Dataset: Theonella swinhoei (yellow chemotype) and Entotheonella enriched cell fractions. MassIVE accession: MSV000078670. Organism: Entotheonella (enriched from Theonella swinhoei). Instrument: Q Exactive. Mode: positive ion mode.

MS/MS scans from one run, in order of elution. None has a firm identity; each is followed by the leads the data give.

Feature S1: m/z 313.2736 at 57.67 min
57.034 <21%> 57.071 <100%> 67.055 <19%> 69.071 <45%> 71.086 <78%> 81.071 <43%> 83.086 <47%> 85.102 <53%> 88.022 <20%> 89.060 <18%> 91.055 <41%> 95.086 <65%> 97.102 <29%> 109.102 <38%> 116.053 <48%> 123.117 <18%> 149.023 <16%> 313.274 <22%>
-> Low-mass fragments fit 123.117 C9H15+, 109.102 C8H13+, 97.102 C7H13+, 95.086 C7H11+, 91.055 C7H7+, 89.060 C4H9O2+, 85.102 C6H13+, 83.086 C6H11+, 81.071 C6H9+, 71.086 C5H11+, 69.071 C5H9+, 67.055 C5H7+, 57.034 C3H5O+. Often a marker: 91.055 (benzyl or tropylium), 89.060 (polyethylene glycol unit); isomers are possible. No confident formula. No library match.

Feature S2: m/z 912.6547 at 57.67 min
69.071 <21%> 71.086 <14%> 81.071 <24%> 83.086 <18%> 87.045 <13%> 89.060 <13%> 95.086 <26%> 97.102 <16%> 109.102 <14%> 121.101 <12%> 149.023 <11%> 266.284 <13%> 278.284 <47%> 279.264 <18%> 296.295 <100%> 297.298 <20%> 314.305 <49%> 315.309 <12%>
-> Low-mass fragments fit 121.101 C9H13+, 109.102 C8H13+, 97.102 C7H13+, 95.086 C7H11+, 89.060 C4H9O2+, 87.045 C4H7O2+, 83.086 C6H11+, 81.071 C6H9+, 71.086 C5H11+, 69.071 C5H9+. No confident formula. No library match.

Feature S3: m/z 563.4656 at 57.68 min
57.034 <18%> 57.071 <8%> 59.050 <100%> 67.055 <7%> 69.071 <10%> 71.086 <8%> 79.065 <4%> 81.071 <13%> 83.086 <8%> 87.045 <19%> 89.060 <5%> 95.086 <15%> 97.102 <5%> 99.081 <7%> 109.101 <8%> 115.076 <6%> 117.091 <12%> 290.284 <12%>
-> Low-mass fragments fit 117.091 C6H13O2+, 115.076 C6H11O2+, 109.101 C8H13+, 99.081 C6H11O+, 97.102 C7H13+, 95.086 C7H11+, 89.060 C4H9O2+, 87.045 C4H7O2+, 83.086 C6H11+, 81.071 C6H9+, 71.086 C5H11+, 69.071 C5H9+, 67.055 C5H7+, 59.050 C3H7O+. No confident formula. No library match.

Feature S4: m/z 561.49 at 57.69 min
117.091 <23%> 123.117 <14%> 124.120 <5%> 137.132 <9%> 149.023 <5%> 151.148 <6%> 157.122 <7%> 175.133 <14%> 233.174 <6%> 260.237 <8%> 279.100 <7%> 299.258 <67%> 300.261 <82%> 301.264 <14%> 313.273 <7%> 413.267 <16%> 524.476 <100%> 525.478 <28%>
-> Low-mass fragments fit 123.117 C9H15+, 117.091 C6H13O2+. No confident formula. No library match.

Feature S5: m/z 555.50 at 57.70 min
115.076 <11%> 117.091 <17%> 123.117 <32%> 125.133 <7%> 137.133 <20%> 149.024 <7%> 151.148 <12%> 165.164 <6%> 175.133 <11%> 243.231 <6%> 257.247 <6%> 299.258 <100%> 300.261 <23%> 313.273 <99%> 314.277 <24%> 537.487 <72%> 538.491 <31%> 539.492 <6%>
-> Low-mass fragments fit 165.164 C12H21+, 151.148 C11H19+, 137.133 C10H17+, 125.133 C9H17+, 123.117 C9H15+, 117.091 C6H13O2+, 115.076 C6H11O2+. No confident formula. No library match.

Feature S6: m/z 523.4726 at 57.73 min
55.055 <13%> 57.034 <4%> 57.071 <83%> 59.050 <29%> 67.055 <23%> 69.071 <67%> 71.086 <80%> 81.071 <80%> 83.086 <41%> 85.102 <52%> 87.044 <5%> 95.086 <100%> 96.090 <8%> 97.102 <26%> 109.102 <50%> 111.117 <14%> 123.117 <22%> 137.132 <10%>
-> Low-mass fragments fit 123.117 C9H15+, 111.117 C8H15+, 109.102 C8H13+, 97.102 C7H13+, 95.086 C7H11+, 85.102 C6H13+, 83.086 C6H11+, 81.071 C6H9+, 71.086 C5H11+, 69.071 C5H9+, 67.055 C5H7+, 59.050 C3H7O+, 55.055 C4H7+. No confident formula. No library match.

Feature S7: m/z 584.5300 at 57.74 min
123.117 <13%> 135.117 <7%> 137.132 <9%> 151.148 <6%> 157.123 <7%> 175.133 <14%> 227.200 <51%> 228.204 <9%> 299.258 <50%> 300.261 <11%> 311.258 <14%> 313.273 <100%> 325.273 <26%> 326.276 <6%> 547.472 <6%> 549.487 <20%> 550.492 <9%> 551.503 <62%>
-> Low-mass fragments fit 123.117 C9H15+. No confident formula. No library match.

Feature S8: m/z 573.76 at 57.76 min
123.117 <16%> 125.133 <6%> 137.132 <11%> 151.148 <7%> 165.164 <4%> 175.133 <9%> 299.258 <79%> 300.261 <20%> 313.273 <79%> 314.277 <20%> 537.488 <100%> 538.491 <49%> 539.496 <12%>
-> Low-mass fragments fit 137.132 C10H17+, 125.133 C9H17+, 123.117 C9H15+. No confident formula. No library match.

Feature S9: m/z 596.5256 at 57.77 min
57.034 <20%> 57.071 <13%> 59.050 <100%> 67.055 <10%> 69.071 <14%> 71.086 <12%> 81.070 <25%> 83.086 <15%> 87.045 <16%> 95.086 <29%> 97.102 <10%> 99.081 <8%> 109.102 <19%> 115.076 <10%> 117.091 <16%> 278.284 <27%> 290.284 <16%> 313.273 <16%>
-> Low-mass fragments fit 117.091 C6H13O2+, 115.076 C6H11O2+, 109.102 C8H13+, 99.081 C6H11O+, 97.102 C7H13+, 95.086 C7H11+, 87.045 C4H7O2+, 83.086 C6H11+, 81.070 C6H9+, 71.086 C5H11+, 69.071 C5H9+, 67.055 C5H7+, 59.050 C3H7O+, 57.071 C4H9+, 57.034 C3H5O+. No confident formula. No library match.

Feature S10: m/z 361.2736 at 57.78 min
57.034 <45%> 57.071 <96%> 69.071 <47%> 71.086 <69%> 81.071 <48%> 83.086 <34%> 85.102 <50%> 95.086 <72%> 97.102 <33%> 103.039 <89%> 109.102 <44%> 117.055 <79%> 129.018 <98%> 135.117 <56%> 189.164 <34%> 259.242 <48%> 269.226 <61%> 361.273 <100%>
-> Low-mass fragments fit 135.117 C10H15+, 117.055 C5H9O3+, 109.102 C8H13+, 103.039 C4H7O3+, 97.102 C7H13+, 95.086 C7H11+, 85.102 C6H13+, 83.086 C6H11+, 81.071 C6H9+, 71.086 C5H11+, 69.071 C5H9+, 57.071 C4H9+, 57.034 C3H5O+. No confident formula. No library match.

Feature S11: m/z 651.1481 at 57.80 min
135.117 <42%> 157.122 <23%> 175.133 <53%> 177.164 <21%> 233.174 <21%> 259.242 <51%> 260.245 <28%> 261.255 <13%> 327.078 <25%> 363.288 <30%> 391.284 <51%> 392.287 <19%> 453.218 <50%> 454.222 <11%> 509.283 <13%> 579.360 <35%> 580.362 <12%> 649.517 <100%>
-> Low-mass fragments fit 135.117 C10H15+. No confident formula. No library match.

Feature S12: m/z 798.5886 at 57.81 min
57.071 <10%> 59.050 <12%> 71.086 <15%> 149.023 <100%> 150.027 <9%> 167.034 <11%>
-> Low-mass fragments fit 71.086 C5H11+, 59.050 C3H7O+. No confident formula. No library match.

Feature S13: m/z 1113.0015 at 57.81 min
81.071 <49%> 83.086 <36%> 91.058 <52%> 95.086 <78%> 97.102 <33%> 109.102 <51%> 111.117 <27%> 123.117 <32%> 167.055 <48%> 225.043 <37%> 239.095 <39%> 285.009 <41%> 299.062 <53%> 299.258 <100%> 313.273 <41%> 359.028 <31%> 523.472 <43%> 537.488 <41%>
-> Low-mass fragments fit 123.117 C9H15+, 111.117 C8H15+, 109.102 C8H13+, 97.102 C7H13+, 95.086 C7H11+, 83.086 C6H11+, 81.071 C6H9+. No confident formula. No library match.

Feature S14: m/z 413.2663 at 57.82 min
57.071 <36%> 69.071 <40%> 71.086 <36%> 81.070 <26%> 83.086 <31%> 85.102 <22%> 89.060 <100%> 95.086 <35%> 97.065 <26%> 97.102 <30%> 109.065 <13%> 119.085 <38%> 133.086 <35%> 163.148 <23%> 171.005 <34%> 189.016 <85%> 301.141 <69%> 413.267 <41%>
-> Low-mass fragments fit 119.085 C9H11+, 109.065 C7H9O+, 97.102 C7H13+, 97.065 C6H9O+, 95.086 C7H11+, 89.060 C4H9O2+, 85.102 C6H13+, 83.086 C6H11+, 81.070 C6H9+, 71.086 C5H11+, 69.071 C5H9+, 57.071 C4H9+. Often a marker: 89.060 (polyethylene glycol unit); isomers are possible. No confident formula. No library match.

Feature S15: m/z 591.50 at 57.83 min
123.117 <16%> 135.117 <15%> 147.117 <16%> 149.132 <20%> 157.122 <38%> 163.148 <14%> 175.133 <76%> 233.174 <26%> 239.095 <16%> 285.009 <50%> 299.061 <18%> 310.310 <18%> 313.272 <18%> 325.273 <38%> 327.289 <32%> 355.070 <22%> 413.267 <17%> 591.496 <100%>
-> Low-mass fragments fit 147.117 C11H15+, 135.117 C10H15+, 123.117 C9H15+. No confident formula. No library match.
